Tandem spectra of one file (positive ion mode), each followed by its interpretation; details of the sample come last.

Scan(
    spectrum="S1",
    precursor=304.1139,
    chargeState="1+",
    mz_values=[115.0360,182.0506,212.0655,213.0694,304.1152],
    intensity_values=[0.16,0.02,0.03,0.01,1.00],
    label=["C3H8NaO3+","","","","precursor"]
)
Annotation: Ion formula probably C14H19NNaO5+. This scan alone may not settle the call. RT = 1.0 min

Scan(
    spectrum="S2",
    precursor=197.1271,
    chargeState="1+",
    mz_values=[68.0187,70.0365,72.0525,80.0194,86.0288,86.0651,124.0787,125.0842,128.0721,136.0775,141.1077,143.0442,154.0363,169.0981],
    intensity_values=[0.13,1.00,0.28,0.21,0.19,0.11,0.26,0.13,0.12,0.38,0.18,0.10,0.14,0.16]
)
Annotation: The ion is C10H17N2O2+. This scan alone may not settle the call. Much of the strong signal is not assigned to this ion. RT = 1.0 min

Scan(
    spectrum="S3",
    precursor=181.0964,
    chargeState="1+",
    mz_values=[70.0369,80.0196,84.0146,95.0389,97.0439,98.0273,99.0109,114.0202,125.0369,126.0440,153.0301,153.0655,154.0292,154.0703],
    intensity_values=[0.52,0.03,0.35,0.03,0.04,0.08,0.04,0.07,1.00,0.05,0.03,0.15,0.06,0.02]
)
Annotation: The ion is C9H13N2O2+. This scan alone may not settle the call. Much of the strong signal is not assigned to this ion. RT = 1.0 min

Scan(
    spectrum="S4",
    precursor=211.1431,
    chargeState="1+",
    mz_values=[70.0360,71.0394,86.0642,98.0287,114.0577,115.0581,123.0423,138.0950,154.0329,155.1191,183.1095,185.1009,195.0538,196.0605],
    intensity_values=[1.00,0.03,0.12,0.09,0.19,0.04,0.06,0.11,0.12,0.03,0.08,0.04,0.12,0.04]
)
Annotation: Ion formula probably C11H19N2O2+. Much of the strong signal is not assigned to this ion. RT = 1.1 min

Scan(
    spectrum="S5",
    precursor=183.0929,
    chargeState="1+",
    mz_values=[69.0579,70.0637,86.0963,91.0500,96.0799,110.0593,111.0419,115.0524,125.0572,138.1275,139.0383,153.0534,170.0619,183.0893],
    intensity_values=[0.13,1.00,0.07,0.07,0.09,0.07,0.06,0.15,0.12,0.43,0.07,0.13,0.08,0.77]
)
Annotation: The ion is C12H11N2+. This scan alone may not settle the call. RT = 1.2 min

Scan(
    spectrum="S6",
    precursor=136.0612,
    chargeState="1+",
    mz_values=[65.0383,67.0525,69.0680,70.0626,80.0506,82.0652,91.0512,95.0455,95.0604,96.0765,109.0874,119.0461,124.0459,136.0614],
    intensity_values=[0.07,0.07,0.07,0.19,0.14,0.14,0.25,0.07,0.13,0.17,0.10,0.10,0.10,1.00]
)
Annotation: Ion formula probably C5H6N5+. RT = 1.2 min

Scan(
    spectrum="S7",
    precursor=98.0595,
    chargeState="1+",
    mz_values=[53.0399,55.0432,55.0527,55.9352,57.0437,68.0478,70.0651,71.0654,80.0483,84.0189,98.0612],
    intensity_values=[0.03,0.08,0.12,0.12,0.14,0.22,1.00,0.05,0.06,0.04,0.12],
    label=["","","C4H7+","","","C4H6N+","C4H8N+","","C5H6N+","","precursor"]
)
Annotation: The ion is C5H8NO+. RT = 1.2 min.
Ranked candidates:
Proline, O=C(O)C1CCCN1 as [M+H-H2O]+: 0.30
5-methyl-6H-1,3-oxazine, CC1=CN=COC1 as [M+H]+: 0.05
not listed: 0.65

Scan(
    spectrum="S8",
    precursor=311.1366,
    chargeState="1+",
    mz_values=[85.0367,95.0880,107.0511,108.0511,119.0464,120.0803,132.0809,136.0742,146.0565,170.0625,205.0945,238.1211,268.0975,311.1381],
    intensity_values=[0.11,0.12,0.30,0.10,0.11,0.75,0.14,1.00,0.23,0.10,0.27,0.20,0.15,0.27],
    label=["","","","","","C8H10N+","C9H10N+","C8H10NO+","","","C11H13N2O2+","C16H16NO+","C16H14NO3+","precursor"]
)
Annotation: Ion formula probably C18H19N2O3+. RT = 1.3 min.
Ranked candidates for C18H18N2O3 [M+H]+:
cyclo(L-Tyr-Phe), O=C1NC(Cc2ccc(O)cc2)C(=O)NC1Cc1ccccc1: 0.21
not listed: 0.79

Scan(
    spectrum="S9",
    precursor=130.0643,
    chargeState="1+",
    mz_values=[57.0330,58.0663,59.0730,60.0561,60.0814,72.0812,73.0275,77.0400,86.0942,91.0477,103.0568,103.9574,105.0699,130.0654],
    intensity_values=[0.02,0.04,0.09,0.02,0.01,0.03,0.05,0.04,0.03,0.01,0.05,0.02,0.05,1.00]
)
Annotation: The ion is C9H8N+. This scan alone may not settle the call. RT = 1.3 min

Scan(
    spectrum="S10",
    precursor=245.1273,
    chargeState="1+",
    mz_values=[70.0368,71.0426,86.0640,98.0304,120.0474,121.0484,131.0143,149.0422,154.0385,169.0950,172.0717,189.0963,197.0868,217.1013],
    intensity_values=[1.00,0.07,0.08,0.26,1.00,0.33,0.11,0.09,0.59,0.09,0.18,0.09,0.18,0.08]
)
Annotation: Ion formula probably C14H17N2O2+. This scan alone may not settle the call. Much of the strong signal is not assigned to this ion. RT = 1.3 min

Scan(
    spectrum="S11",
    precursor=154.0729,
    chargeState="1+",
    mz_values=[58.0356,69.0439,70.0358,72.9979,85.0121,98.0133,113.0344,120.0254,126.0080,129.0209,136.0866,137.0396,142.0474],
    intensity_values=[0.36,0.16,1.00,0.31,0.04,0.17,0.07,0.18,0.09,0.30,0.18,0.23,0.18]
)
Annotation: Ion formula probably C5H8N5O+. This scan alone may not settle the call. RT = 1.3 min

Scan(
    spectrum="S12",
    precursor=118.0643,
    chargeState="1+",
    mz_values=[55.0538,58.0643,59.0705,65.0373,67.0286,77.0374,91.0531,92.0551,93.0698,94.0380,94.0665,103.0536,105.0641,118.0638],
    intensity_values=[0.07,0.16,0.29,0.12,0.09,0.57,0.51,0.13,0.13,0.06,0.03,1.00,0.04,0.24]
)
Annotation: Ion formula probably C8H8N+. This scan alone may not settle the call. RT = 1.3 min

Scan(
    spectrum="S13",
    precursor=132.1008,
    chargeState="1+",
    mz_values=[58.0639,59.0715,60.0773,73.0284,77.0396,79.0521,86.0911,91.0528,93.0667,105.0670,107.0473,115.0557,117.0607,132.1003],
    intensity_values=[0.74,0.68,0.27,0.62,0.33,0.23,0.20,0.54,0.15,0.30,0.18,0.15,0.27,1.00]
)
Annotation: The ion is C6H14NO2+. RT = 1.4 min

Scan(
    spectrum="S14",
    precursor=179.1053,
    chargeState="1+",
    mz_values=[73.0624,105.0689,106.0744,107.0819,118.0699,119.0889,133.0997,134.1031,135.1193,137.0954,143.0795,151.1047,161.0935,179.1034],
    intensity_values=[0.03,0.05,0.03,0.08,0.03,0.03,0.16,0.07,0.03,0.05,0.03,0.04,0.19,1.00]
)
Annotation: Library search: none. No formula scored well. Precursor loses C2H2O to 137.0954, CH2O2 to 133.0997. RT = 1.4 min

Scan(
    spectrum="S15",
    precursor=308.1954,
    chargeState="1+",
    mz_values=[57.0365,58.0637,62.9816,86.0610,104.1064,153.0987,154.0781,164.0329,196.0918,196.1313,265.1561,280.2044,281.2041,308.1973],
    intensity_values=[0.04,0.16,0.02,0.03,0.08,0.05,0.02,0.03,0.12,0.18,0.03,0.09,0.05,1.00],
    label=["","C3H8N+","","C4H8NO+","C5H14NO+","","","C8H6NO3+","","C11H18NO2+","C14H21N2O3+","","","precursor"]
)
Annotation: Ion C16H26N3O3+, likely [M+H]+ of C16H25N3O3; structure open. This scan alone may not settle the call. RT = 1.4 min

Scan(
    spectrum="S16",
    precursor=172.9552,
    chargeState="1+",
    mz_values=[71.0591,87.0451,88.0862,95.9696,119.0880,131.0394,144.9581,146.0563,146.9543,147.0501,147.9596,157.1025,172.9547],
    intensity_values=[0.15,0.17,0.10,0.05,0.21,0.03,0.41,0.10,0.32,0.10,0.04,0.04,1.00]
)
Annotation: Ion formula probably C7H3Cl2O+. May be an in-source fragment. RT = 1.4 min

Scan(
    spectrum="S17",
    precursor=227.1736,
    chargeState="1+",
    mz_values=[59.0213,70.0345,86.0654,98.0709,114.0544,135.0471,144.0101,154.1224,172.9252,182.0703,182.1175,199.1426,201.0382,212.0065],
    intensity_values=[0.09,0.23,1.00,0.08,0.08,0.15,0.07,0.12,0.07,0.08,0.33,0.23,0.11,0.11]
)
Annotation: Ion formula probably C12H23N2O2+. This scan alone may not settle the call. RT = 1.5 min

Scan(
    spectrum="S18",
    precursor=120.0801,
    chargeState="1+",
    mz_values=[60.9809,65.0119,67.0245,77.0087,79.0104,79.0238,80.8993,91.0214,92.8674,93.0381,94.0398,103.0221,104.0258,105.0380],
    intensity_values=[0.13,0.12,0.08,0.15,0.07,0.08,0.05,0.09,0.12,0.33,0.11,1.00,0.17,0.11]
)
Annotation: Ion formula probably C8H10N+. RT = 1.5 min

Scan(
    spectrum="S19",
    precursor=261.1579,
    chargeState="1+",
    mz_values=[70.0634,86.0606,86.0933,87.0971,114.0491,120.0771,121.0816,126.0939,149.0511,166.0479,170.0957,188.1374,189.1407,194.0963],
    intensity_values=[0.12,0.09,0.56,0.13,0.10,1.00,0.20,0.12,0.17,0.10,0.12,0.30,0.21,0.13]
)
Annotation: Ion formula probably C15H21N2O2+. This scan alone may not settle the call. Much of the strong signal is not assigned to this ion. RT = 1.5 min

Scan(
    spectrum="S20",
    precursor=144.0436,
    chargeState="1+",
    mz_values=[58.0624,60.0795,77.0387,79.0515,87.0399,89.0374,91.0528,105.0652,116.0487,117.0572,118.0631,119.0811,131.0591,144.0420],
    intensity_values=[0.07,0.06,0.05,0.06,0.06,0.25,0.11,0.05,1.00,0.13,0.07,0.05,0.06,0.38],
    label=["","","C6H5+","","","C7H5+","","","C8H6N+","","","","",""]
)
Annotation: The ion is C9H6NO+. This scan alone may not settle the call. RT = 1.5 min.
Ranked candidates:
Indole-2-carboxylic acid, O=C(O)c1cc2ccccc2[nH]1 as [M+H-H2O]+: 0.06
O=c1c2[nH]c3ccccc3c12 as [M+H]+ (in silico): 0.04
not listed: 0.90

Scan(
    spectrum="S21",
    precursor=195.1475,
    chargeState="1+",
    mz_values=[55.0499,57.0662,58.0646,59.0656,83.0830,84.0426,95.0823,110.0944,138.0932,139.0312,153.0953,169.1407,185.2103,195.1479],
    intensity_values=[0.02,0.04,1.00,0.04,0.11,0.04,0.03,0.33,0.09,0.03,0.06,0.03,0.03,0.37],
    label=["","","C3H8N+","","","C4H6NO+","","","","","","","","precursor"]
)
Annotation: Ion formula probably C11H19N2O+. This scan alone may not settle the call. RT = 1.5 min

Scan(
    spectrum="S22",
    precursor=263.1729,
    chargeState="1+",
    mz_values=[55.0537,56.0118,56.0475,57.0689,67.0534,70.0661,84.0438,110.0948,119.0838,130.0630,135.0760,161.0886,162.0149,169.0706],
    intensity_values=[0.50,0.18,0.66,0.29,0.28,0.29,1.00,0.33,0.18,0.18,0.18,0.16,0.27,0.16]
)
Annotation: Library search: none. No formula scored well. Small ions: 70.0661 C4H8N+, 57.0689 C4H9+, 56.0118 C2H2NO+, 55.0537 C4H7+. RT = 1.6 min

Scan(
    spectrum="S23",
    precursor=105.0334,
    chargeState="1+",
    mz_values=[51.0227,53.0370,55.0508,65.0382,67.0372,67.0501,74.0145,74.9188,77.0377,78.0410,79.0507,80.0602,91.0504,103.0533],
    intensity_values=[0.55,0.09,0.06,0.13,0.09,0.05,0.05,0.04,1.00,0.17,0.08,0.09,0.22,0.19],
    label=["C4H3+","","","","","","","","C6H5+","","","","",""]
)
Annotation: Ion formula probably C7H5O+. This scan alone may not settle the call. RT = 1.6 min.
Ranked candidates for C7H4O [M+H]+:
bicyclo[4.1.0]hepta-1,3,5-trien-7-one, O=c1c2ccccc12: 0.11
C#CC=CC#CC=O (in silico): 0.04
not listed: 0.85

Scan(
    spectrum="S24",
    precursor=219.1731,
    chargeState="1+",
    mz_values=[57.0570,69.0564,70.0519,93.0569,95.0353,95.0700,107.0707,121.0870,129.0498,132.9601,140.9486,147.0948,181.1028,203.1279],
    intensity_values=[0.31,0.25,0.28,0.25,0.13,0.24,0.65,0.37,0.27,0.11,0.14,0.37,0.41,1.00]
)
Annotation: Ion formula probably C15H23O+. This scan alone may not settle the call. Much of the strong signal is not assigned to this ion. RT = 1.8 min

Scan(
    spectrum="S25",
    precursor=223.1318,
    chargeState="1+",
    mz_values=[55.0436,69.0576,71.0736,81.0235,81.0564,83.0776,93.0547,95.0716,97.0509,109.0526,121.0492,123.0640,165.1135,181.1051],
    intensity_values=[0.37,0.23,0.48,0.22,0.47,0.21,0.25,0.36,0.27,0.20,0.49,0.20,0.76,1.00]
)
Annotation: Ion formula probably C11H20NaO3+. Another ion of the same compound would help confirm this. Much of the strong signal is not assigned to this ion. RT = 1.8 min

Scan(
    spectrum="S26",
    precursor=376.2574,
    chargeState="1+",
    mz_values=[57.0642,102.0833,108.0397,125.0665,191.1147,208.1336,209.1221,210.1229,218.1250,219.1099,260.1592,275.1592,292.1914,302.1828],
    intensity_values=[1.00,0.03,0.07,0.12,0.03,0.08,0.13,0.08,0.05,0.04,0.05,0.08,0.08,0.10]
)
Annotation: Ion formula probably C21H34N3O3+. This scan alone may not settle the call. Much of the strong signal is not assigned to this ion. RT = 2.1 min

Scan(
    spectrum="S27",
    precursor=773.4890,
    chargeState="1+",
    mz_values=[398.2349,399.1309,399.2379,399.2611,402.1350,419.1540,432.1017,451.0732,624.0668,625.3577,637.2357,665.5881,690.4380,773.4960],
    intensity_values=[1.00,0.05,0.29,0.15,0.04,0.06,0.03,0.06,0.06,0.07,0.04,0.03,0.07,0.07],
    label=["","","","","","","","","","C37H50N2NaO5+","","","","precursor"]
)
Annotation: [2M+Na]+ of C21H33N3O3; best candidate, uncertain: CC(C)(C)C(=O)Nc1cc(NC(=O)C(C)(C)C)cc(NC(=O)C(C)(C)C)c1. Another ion of the same compound would help confirm this. RT = 2.1 min

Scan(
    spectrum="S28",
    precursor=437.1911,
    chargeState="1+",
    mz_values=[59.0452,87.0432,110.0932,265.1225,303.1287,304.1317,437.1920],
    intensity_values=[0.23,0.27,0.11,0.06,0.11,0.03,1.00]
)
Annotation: Ion formula probably C24H30NaO6+. Another ion of the same compound would help confirm this. RT = 2.1 min

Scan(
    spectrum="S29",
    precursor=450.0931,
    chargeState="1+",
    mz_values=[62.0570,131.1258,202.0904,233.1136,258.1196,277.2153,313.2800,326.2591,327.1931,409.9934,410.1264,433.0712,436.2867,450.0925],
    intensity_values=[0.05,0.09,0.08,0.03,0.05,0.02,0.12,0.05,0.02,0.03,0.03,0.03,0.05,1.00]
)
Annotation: The ion is C19H23Cl2N3NaO4+. Another ion of the same compound would help confirm this. RT = 2.2 min

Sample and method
Organism or sample type: Antarctic bacteria
MS platform: Agilent QTOF
Preparation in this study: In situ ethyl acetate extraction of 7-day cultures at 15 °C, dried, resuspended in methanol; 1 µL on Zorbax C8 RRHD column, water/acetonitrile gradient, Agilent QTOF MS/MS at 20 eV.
Medium: CGA
Treatment: untreated control
Project: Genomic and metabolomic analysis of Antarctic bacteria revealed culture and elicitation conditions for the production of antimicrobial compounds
